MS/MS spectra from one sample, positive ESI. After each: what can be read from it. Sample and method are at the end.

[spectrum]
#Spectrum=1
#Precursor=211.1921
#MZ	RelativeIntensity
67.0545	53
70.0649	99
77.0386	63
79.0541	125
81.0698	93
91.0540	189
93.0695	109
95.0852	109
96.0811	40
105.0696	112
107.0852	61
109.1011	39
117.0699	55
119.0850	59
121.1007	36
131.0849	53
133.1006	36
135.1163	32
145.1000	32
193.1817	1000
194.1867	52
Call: Mass differences fit H2O to 193.1817. By mass alone: 70.0649 C4H8N+. No confident formula. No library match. Observed at 384 s.

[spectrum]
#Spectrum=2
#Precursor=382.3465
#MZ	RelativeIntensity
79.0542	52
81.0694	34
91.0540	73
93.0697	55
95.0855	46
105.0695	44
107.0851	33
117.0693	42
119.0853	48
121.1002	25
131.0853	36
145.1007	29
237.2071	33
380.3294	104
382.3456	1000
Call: Fragment formulas: 93.0697 C7H9+, 91.0540 C7H7+, 79.0542 C6H7+. Tentative composition C27H44N+. Confidence 0.62. Observed at 399 s.

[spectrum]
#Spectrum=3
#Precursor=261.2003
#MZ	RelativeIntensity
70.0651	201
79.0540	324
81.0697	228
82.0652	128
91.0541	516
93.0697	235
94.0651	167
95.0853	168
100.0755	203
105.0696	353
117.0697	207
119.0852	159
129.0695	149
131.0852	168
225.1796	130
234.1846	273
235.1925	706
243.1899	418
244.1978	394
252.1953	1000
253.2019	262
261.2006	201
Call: Mass differences fit H2O to 243.1899, 2 H2O to 225.1796. By mass alone: 70.0651 C4H8N+. Often a marker: 70.0651 (proline immonium); isomers are possible. No confident formula. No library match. Observed at 349 s.

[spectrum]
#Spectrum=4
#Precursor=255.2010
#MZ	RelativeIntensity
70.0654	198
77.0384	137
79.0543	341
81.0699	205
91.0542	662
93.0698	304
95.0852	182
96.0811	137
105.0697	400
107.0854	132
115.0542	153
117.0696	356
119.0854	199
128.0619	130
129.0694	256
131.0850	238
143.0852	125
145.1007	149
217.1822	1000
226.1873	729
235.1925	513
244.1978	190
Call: No confident formula. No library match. Observed at 364 s.

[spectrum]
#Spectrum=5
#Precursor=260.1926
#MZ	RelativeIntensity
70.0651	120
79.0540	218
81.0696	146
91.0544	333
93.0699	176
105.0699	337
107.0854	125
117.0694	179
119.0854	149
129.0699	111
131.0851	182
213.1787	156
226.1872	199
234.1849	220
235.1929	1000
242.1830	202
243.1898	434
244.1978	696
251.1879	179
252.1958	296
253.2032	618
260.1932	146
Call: Mass differences fit H2O to 242.1830. No confident formula. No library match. Observed at 315 s.

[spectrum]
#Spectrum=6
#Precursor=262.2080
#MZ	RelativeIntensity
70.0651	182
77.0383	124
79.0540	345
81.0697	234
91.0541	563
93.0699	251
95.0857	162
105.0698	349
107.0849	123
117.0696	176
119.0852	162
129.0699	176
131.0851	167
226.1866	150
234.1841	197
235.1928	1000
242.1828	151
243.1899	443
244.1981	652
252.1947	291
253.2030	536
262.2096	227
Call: Mass differences fit H2O to 244.1981, 2 H2O to 226.1866. No confident formula. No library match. Observed at 316 s.

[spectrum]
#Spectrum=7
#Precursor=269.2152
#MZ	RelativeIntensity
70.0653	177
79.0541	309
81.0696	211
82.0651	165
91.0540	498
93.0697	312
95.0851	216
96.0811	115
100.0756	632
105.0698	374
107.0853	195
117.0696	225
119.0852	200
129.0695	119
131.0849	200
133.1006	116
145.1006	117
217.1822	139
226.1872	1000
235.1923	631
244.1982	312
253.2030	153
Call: No confident formula. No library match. Observed at 370 s.

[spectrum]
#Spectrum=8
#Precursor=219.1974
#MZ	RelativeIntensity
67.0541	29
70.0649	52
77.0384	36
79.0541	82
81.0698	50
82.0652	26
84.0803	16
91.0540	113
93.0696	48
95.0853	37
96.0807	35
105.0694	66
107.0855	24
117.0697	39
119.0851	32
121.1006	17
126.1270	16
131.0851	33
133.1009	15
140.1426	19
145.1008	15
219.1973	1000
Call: By mass alone: 140.1426 C9H18N+. No confident formula. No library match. Observed at 394 s.

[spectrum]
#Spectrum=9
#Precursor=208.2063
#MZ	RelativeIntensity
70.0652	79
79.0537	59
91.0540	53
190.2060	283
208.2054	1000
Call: Main product ions: 79.0537 C6H7+, 70.0652 C4H8N+. Tentative composition C14H26N+. Observed at 438 s.

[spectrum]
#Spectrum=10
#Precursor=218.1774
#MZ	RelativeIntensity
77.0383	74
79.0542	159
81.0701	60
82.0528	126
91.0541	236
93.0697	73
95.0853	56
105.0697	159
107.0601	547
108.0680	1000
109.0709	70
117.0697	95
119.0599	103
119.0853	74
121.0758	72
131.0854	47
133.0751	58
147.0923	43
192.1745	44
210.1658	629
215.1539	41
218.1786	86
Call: No confident formula. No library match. Observed at 361 s.

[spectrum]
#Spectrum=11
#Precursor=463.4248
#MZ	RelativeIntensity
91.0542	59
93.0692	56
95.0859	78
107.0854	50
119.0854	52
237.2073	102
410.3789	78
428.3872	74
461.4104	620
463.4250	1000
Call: Mass differences fit H2O + NH3 to 428.3872. Candidate ion formulas, none certain: C29H55N2O2+ (score 0.85, explains 100%). If right, neutral C29H54N2O2, [M+H]+. If C29H55N2O2+: fragment formulas: 428.3872 C29H50NO+, 410.3789 C29H48N+, 95.0859 C7H11+, 91.0542 C7H7+. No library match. Observed at 423 s.

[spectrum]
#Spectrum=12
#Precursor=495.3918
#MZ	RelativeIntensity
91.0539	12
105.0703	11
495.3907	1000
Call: Tentative composition C30H52N2NaO2+. Another ion of the same compound would help confirm this. Confidence 0.70. Observed at 430 s.

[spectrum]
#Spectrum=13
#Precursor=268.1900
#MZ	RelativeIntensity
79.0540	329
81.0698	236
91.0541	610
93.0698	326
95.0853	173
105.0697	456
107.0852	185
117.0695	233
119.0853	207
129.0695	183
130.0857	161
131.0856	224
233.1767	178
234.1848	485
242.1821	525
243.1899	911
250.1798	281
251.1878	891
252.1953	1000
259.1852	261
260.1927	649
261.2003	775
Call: Mass differences fit H2O to 250.1798. Main product ions: 250.1798 C15H24NO2+, 105.0697 C8H9+, 93.0698 C7H9+, 91.0541 C7H7+, 81.0698 C6H9+, 79.0540 C6H7+. Likely formula C15H25NO3 ([M+H]+, ion C15H26NO3+). Confidence 0.78. Observed at 307 s.

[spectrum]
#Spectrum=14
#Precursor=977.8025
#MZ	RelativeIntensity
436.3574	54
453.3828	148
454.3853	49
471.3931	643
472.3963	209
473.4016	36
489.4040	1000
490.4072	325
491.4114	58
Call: Tentative composition C60H105N4O6+. Another ion of the same compound would help confirm this. Confidence 0.59. Observed at 387 s.

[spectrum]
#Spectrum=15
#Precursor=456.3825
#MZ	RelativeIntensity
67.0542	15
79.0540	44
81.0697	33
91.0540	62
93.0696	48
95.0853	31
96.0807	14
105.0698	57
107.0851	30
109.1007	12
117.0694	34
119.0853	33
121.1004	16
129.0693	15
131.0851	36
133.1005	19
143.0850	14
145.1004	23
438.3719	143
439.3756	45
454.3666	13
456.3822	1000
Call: Mass differences fit H2O to 438.3719. Assigned ions: 438.3719 C30H48NO+, 105.0698 C8H9+, 93.0696 C7H9+, 91.0540 C7H7+. Likely formula C30H49NO2 ([M+H]+, ion C30H50NO2+). Confidence 0.77. Observed at 394 s.

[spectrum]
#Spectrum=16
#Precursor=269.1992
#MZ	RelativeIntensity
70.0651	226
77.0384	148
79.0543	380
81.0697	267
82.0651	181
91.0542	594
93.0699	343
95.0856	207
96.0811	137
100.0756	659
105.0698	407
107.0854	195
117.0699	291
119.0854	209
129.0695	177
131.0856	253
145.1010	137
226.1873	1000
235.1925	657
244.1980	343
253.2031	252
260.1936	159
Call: By mass alone: 117.0699 C9H9+, 105.0698 C8H9+, 93.0699 C7H9+, 91.0542 C7H7+, 79.0543 C6H7+. Often a marker: 91.0542 (benzyl or tropylium); isomers are possible. No confident formula. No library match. Observed at 368 s.

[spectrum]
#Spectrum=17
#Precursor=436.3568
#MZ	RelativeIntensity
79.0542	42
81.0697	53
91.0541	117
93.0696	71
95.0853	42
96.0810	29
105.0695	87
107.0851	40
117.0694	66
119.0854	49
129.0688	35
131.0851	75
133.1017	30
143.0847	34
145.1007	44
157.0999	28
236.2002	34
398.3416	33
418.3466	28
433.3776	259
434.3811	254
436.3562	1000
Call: Mass differences fit H2O to 418.3466. The ion is C30H46NO+. Another ion of the same compound would help confirm this. Confidence 0.92. Observed at 387 s.

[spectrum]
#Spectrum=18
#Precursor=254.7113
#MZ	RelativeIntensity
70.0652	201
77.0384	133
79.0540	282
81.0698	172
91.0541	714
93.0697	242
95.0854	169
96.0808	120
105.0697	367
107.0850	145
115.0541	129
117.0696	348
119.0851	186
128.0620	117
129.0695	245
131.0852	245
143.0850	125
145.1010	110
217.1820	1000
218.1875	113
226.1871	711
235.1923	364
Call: No confident formula. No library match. Observed at 365 s.

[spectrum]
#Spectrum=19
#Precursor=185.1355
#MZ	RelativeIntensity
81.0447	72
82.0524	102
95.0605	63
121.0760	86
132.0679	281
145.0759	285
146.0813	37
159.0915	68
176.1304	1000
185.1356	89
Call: No confident formula. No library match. Observed at 346 s.

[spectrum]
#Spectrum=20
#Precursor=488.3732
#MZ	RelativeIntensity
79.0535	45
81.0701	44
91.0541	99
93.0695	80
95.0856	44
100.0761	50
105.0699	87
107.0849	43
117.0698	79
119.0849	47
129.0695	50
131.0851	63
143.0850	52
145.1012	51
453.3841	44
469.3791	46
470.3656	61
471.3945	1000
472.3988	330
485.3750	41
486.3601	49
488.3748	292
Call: Main product ions: 105.0699 C8H9+, 91.0541 C7H7+. Tentative composition C30H50NO4+. Some main peaks are unassigned, so the spectrum may be mixed. Observed at 378 s.

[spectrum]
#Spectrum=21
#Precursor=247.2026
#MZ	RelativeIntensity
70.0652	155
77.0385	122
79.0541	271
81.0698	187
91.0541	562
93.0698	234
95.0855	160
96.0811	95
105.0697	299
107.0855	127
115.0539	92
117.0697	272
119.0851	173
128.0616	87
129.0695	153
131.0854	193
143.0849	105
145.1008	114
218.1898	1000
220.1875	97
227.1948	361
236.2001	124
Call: By mass alone: 95.0855 C7H11+, 81.0698 C6H9+, 70.0652 C4H8N+. Often a marker: 70.0652 (proline immonium); isomers are possible. No confident formula. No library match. Observed at 377 s.

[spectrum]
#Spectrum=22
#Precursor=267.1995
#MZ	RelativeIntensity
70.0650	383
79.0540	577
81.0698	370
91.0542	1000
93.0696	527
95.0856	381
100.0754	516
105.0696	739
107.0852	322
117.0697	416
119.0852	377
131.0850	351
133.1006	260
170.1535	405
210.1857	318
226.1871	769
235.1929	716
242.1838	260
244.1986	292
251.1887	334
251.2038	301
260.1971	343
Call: No confident formula. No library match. Observed at 362 s.

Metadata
Sample origin: Leucetta (sponge)
Study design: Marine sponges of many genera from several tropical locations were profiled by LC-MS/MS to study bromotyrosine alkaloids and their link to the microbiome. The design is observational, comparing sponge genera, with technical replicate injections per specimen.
This injection: method: C18 reversed phase, positive ESI, Bruker ImpactII Qq-TOF; setting: Solomon Islands; material: frozen sponge tissue; extract: dichloromethane-methanol (1:1)
Project: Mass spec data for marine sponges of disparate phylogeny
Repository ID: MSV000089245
